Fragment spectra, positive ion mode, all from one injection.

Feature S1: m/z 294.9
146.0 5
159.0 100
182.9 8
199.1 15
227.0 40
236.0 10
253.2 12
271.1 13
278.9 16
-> Reads as inorganic or metal-containing ion. Confidence 0.65. Observed at 703 s.

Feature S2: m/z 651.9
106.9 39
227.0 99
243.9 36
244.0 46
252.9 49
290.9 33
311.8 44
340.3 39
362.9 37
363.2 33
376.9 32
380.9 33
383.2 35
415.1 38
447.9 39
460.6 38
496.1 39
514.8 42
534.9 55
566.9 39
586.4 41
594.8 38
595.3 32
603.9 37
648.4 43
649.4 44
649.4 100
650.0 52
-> Reads as inorganic or metal-containing ion. Confidence 0.65. Observed at 696 s.

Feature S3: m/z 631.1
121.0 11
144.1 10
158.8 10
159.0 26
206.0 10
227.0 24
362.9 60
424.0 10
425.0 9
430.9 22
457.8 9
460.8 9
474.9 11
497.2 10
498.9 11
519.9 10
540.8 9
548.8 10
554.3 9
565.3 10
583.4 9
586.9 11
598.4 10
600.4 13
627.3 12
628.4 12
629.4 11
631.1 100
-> Reads as inorganic or metal-containing ion. Confidence 0.65. Observed at 701 s.

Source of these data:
Study organism: Montastraea annularis
Mass spectrometer: maXis
Method: maXis
Study: M annularis microbial community isolates
